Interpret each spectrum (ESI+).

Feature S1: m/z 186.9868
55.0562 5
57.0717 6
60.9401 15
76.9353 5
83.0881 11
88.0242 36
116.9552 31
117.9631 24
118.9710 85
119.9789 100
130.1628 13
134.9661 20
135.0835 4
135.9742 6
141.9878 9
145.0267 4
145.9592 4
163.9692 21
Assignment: Reads as inorganic or metal-containing ion. Estimated probability 0.80. Eluted at 448 s.

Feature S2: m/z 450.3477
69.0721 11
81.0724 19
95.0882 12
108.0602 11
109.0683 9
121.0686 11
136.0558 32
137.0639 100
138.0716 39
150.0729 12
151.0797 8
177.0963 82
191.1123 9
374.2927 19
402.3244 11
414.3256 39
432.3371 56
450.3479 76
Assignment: Mass differences fit H2O to 432.3371, 2 H2O to 414.3256. No confident formula. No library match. Eluted at 459 s.

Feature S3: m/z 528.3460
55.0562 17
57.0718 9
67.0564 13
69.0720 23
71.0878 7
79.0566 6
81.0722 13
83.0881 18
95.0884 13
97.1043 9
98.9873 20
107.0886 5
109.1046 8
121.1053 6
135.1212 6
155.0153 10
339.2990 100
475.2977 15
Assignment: Tentative composition C28H51NO6P+. This ion alone may not settle the call. Eluted at 465 s.

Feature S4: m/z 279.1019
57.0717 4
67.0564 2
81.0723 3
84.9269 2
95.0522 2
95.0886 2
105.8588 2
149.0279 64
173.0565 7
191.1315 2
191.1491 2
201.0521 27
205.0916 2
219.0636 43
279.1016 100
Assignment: Tentative composition C10H19N2O5S+. This spectrum alone may not be enough to confirm it. Eluted at 474 s.

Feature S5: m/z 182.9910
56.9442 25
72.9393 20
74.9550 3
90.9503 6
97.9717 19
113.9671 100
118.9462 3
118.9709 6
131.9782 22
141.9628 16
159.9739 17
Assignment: Reads as inorganic or metal-containing ion. Estimated probability 0.80. Eluted at 476 s.

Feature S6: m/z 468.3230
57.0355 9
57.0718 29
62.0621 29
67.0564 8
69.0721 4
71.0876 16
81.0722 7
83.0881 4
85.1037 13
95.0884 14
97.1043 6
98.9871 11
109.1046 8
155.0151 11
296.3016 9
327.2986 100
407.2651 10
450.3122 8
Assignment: Tentative formulas, best first: C28H42N3O3+ (18% of fragment height). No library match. Eluted at 476 s.

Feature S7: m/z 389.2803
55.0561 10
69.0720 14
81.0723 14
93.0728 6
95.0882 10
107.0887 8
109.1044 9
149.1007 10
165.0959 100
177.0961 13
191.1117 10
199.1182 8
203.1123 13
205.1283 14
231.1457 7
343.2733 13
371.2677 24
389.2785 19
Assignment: Mass differences fit H2O to 371.2677, CH2O2 to 343.2733. No confident formula. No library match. Eluted at 481 s.

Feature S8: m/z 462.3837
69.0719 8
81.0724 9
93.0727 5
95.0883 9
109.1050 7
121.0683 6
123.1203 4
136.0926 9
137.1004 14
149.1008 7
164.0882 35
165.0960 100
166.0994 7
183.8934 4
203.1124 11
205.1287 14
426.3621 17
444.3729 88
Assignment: Mass differences fit H2O to 444.3729, 2 H2O to 426.3621. No confident formula. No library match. Eluted at 483 s.

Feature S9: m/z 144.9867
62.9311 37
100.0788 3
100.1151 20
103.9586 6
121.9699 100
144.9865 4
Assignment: Reads as inorganic or metal-containing ion. Estimated probability 0.80. Eluted at 489 s.

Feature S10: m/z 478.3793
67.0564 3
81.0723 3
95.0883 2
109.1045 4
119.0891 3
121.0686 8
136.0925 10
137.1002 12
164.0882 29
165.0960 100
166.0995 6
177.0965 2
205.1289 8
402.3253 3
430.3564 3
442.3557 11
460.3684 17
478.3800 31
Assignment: Mass differences fit H2O to 460.3684, 2 H2O to 442.3557. No confident formula. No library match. Eluted at 490 s.

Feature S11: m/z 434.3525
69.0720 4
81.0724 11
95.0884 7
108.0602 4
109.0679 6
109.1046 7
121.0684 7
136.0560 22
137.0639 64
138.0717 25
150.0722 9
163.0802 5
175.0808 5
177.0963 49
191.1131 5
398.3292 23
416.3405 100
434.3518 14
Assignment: Mass differences fit H2O to 416.3405, 2 H2O to 398.3292. No confident formula. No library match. Eluted at 492 s.

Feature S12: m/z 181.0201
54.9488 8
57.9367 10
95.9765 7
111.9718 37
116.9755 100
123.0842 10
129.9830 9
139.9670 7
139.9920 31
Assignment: Reads as inorganic or metal-containing ion. Estimated probability 0.80. Eluted at 497 s.

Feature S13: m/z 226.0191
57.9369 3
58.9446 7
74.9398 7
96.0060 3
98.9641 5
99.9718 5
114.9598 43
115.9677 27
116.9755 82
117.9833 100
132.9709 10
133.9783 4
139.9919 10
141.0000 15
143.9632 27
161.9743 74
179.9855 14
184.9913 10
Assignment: Reads as inorganic or metal-containing ion. Estimated probability 0.80. Eluted at 502 s.

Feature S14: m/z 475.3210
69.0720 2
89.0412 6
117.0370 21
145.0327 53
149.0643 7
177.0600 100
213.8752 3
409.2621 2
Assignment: Tentative formulas, best first: C24H47N2O5S+ (73% of fragment height). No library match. Eluted at 503 s.

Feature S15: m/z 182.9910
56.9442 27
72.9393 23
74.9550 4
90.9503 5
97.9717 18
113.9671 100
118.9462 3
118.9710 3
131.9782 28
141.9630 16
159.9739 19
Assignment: Reads as inorganic or metal-containing ion. Estimated probability 0.80. Eluted at 505 s.

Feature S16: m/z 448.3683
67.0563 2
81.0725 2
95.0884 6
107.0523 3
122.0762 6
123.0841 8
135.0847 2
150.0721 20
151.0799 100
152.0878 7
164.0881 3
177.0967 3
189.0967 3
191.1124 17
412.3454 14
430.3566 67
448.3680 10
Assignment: Mass differences fit H2O to 430.3566, 2 H2O to 412.3454. No confident formula. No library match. Eluted at 508 s.

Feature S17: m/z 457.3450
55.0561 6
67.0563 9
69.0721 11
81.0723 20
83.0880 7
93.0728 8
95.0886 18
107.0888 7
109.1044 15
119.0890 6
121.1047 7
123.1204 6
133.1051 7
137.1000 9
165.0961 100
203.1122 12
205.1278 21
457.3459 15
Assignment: Tentative composition C25H49N2O3S+. A better scan would help confirm this. Much of the strong signal is not assigned to this ion. Eluted at 508 s.

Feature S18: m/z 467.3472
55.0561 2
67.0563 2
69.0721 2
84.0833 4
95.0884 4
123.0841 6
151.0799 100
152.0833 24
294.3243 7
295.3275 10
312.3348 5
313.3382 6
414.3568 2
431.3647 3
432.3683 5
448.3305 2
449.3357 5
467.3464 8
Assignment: Tentative composition C29H48NaO3+. This ion alone may not settle the call. Much of the strong signal is not assigned to this ion. Eluted at 509 s.

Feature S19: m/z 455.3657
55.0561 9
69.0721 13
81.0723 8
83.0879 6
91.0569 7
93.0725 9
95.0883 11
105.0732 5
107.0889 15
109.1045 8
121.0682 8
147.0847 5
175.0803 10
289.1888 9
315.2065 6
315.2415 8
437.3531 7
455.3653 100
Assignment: Mass differences fit H2O to 437.3531. No confident formula. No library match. Eluted at 512 s.

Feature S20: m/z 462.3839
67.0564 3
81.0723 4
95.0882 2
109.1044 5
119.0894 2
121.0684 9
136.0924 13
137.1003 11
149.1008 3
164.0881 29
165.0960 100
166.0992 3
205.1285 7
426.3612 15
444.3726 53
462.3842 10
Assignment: Mass differences fit H2O to 444.3726, 2 H2O to 426.3612. No confident formula. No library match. Eluted at 524 s.

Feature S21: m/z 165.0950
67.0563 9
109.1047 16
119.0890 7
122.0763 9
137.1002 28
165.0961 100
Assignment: Mass differences fit CO to 137.1002, CH2O2 to 119.0890. No confident formula. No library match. Eluted at 525 s.

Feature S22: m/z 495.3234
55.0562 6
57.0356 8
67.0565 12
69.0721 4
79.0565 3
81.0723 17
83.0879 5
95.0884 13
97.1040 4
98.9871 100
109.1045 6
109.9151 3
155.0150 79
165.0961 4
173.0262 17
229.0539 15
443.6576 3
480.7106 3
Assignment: Tentative composition C30H48KO3+. This ion alone may not settle the call. Much of the strong signal is not assigned to this ion. Eluted at 526 s.

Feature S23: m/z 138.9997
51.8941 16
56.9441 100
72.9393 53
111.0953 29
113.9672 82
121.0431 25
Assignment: Reads as inorganic or metal-containing ion. Estimated probability 0.80. Eluted at 534 s.

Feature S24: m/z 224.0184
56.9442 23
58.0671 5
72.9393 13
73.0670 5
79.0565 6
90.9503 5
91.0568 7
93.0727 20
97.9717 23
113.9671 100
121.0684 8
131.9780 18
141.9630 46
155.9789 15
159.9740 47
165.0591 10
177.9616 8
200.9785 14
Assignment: Reads as inorganic or metal-containing ion. Estimated probability 0.80. Eluted at 539 s.

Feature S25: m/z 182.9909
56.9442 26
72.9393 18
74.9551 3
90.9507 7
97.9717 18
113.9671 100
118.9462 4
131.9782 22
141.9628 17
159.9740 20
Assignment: Reads as inorganic or metal-containing ion. Estimated probability 0.80. Eluted at 541 s.

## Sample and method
Source: Mus musculus
Instrument: Q Exactive
Data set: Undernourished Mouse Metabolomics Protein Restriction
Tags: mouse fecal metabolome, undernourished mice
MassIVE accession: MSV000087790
